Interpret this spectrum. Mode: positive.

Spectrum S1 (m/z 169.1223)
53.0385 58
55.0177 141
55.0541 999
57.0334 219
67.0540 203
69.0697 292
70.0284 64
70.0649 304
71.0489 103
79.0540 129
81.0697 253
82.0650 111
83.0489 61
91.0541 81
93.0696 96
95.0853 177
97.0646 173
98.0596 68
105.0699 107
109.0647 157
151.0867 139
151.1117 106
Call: Neutral losses: H2O to 151.1117. Fragments with one fitting formula: 151.1117 C10H15O+, 109.0647 C7H9O+, 98.0596 C5H8NO+, 97.0646 C6H9O+, 95.0853 C7H11+, 93.0696 C7H9+, 83.0489 C5H7O+, 81.0697 C6H9+, 79.0540 C6H7+, 71.0489 C4H7O+, 69.0697 C5H9+, 67.0540 C5H7+, 57.0334 C3H5O+, 55.0541 C4H7+, 55.0177 C3H3O+, 53.0385 C4H5+. RT = 4.7 min

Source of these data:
Organism or sample type: Amycolatopsis japonicum
Mass spectrometer: Orbitrap ID-X
Preparation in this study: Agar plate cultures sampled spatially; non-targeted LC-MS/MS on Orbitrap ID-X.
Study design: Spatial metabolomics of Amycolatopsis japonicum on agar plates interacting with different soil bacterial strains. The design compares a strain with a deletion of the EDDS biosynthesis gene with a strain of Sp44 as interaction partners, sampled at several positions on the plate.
Setting: agar plate
Project: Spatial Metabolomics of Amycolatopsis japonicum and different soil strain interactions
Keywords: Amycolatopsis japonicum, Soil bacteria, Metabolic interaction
